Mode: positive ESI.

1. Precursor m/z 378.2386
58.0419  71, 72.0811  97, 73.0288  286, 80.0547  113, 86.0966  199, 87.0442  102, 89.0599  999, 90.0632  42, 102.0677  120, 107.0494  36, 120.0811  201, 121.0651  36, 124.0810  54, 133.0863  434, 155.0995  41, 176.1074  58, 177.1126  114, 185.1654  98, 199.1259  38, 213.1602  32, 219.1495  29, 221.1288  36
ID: Tentatively Val-Leu-Phe, CC(C)CC(NC(=O)C(N)C(C)C)C(=O)NC(Cc1ccccc1)C(=O)O or a related isomer (C20H31N3O4, [M+H]+). Confidence 0.50. Eluted at 2.9 min.
Fragment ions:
185.1654: C10H21N2O+
176.1074: C11H14NO+
120.0811: C8H10N+
87.0442: C4H7O2+
86.0966: C5H12N+
73.0288: C3H5O2+
72.0811: C4H10N+

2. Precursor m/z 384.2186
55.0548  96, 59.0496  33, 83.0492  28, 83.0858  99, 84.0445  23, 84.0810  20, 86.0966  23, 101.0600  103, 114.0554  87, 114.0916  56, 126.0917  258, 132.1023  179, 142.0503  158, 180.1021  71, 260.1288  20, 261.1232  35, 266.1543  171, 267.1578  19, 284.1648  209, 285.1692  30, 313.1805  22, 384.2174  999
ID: Ion formula probably C23H30NO4+. Confidence 0.51. Eluted at 3.3 min.
Fragment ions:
384.2174: C23H30NO4+ precursor
313.1805: C20H25O3+ (loss of C3H5NO)
284.1648: C18H22NO2+
266.1543: C18H20NO+
260.1288: C15H18NO3+
180.1021: C10H14NO2+
142.0503: C6H8NO3+
132.1023: C6H14NO2+
126.0917: C7H12NO+
114.0916: C6H12NO+
114.0554: C5H8NO2+
101.0600: C5H9O2+
86.0966: C5H12N+
84.0810: C5H10N+
84.0445: C4H6NO+
83.0858: C6H11+
83.0492: C5H7O+
59.0496: C3H7O+
55.0548: C4H7+

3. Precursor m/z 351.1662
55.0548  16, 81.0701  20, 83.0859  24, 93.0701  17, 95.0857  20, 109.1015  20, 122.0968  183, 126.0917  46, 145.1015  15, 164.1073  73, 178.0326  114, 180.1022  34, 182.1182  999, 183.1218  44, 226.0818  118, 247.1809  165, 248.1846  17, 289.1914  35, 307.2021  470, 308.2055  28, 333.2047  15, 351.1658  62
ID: By mass alone: 164.1073 C10H14NO+, 122.0968 C8H12N+. Eluted at 3.7 min.

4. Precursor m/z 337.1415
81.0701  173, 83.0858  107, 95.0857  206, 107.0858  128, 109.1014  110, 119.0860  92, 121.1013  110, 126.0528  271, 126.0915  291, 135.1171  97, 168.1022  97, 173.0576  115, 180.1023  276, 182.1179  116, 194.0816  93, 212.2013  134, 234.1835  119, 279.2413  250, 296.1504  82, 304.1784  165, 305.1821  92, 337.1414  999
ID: By mass alone: 135.1171 C10H15+, 126.0915 C7H12NO+, 121.1013 C9H13+, 119.0860 C9H11+, 109.1014 C8H13+, 107.0858 C8H11+, 95.0857 C7H11+, 83.0858 C6H11+, 81.0701 C6H9+. Eluted at 3.7 min.

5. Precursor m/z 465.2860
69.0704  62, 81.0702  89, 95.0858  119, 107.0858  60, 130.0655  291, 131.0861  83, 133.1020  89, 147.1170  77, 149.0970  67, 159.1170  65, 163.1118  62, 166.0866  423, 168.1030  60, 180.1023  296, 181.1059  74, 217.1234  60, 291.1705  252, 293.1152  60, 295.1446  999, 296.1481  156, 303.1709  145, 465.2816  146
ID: By mass alone: 163.1118 C11H15O+, 159.1170 C12H15+, 149.0970 C10H13O+, 147.1170 C11H15+, 133.1020 C10H13+, 131.0861 C10H11+, 130.0655 C9H8N+, 107.0858 C8H11+, 95.0858 C7H11+, 81.0702 C6H9+, 69.0704 C5H9+. Eluted at 4.2 min.

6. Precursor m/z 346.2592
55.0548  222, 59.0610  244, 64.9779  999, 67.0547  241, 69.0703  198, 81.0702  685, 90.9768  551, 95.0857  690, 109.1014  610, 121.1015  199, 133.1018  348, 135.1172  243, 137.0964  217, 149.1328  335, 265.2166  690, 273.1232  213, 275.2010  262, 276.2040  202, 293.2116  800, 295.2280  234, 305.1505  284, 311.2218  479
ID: Ion C18H36NO5+, likely [M+NH4]+ of C18H32O5; structure open. Confidence 0.91. Eluted at 4.5 min.
Fragment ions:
311.2218: C18H31O4+ (loss of H2O + NH3)
293.2116: C18H29O3+ (loss of 2 H2O + NH3)
275.2010: C18H27O2+ (loss of H9NO3)
265.2166: C17H29O2+ (loss of CH7NO3)
149.1328: C11H17+
137.0964: C9H13O+
135.1172: C10H15+
133.1018: C10H13+
121.1015: C9H13+
109.1014: C8H13+
95.0857: C7H11+
81.0702: C6H9+
69.0703: C5H9+
67.0547: C5H7+
55.0548: C4H7+

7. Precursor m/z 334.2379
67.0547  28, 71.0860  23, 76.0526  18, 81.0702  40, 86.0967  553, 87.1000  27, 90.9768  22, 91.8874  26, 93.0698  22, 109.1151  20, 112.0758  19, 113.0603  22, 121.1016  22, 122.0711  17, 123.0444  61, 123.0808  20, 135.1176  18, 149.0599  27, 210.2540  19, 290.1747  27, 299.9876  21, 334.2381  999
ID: Ion C20H32NO3+, likely [M+H]+ of C20H31NO3; structure open. Confidence 0.90. Eluted at 4.7 min.
Possible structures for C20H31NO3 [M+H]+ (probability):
O=C(CCCCCCCCc1ccc(O)c(O)c1)N1CCCCC1 (in silico) 0.22
none of these 0.78
Fragment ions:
334.2381: C20H32NO3+ precursor
149.0599: C9H9O2+
123.0444: C7H7O2+
121.1016: C9H13+
113.0603: C6H9O2+
93.0698: C7H9+
86.0967: C5H12N+
81.0702: C6H9+
71.0860: C5H11+
67.0547: C5H7+

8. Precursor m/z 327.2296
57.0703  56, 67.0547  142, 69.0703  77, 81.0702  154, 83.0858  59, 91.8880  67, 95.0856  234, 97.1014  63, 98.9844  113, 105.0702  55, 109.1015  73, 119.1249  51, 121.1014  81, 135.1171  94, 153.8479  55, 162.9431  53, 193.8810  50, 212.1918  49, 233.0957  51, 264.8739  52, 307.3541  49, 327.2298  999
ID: By mass alone: 135.1171 C10H15+, 121.1014 C9H13+, 109.1015 C8H13+, 105.0702 C8H9+, 97.1014 C7H13+, 95.0856 C7H11+, 83.0858 C6H11+, 81.0702 C6H9+, 69.0703 C5H9+, 67.0547 C5H7+, 57.0703 C4H9+. Eluted at 5.8 min.

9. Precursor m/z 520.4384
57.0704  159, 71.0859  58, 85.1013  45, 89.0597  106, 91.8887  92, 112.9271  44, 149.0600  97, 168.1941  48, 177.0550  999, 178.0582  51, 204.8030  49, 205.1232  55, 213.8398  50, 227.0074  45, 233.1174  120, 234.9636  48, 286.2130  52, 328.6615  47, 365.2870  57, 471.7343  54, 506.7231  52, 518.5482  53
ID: By mass alone: 89.0597 C4H9O2+, 71.0859 C5H11+, 57.0704 C4H9+. Ranked ion formulas (unconfirmed): C29H62NO4S+ (score 0.10, explains 49%). Eluted at 7.6 min.

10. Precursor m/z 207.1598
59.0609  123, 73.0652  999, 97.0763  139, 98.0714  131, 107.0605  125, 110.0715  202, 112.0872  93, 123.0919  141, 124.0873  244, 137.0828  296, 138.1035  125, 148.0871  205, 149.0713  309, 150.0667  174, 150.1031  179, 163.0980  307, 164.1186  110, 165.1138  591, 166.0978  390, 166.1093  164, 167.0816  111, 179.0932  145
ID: Ion formula probably C10H23O4+. The call may need more than this one scan. Much of the strong signal is not assigned to this ion. Eluted at 7.6 min.

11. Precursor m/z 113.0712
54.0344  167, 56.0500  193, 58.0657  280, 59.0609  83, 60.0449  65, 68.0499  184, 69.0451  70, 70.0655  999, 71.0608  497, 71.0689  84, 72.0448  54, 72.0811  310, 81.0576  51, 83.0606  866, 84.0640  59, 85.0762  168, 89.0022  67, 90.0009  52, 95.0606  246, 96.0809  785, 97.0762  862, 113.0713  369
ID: Ion C5H9N2O+, likely [M+H]+ of C5H8N2O; structure open. Confidence 0.75. Eluted at 8.0 min.
Fragment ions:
113.0713: C5H9N2O+ precursor
95.0606: C5H7N2+ (loss of H2O)
85.0762: C4H9N2+ (loss of CO)
83.0606: C4H7N2+ (loss of CH2O)
72.0448: C3H6NO+ (loss of C2H3N)
71.0608: C3H7N2+ (loss of C2H2O)
70.0655: C4H8N+ (loss of HNCO)
69.0451: C3H5N2+ (loss of C2H4O)
68.0499: C4H6N+ (loss of CH3NO)
60.0449: C2H6NO+ (loss of C3H3N)
59.0609: C2H7N2+ (loss of C3H2O)
58.0657: C3H8N+ (loss of C2HNO)
56.0500: C3H6N+ (loss of C2H3NO)
54.0344: C3H4N+ (loss of C2H5NO)

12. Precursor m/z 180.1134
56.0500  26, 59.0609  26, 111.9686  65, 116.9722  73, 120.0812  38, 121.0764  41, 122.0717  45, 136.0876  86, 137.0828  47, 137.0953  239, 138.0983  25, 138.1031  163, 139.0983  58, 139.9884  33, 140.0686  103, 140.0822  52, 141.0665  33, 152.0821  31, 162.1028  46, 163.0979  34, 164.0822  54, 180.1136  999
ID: Ion C9H14N3O+, likely [M+H]+ of C9H13N3O; structure open. Confidence 0.89. Eluted at 8.2 min.
Fragment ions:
180.1136: C9H14N3O+ precursor
164.0822: C8H10N3O+ (loss of CH4)
162.1028: C9H12N3+ (loss of H2O)
152.0821: C7H10N3O+ (loss of C2H4)
140.0822: C6H10N3O+ (loss of C3H4)
138.1031: C7H12N3+ (loss of C2H2O)
137.0953: C7H11N3+•
136.0876: C7H10N3+ (loss of C2H4O)
122.0717: C6H8N3+ (loss of C3H6O)
121.0764: C7H9N2+ (loss of C2H5NO)
120.0812: C8H10N+ (loss of CH4N2O)
59.0609: C2H7N2+
56.0500: C3H6N+

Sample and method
Species: Homo sapiens
Mass spectrometer: Q Exactive
Preparation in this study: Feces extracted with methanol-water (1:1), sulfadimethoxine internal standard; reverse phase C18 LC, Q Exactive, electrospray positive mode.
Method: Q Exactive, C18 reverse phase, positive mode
Material form: aqueous
Treatment: vegan diet
Extract: methanol-water (1:1)
Material: feces
Data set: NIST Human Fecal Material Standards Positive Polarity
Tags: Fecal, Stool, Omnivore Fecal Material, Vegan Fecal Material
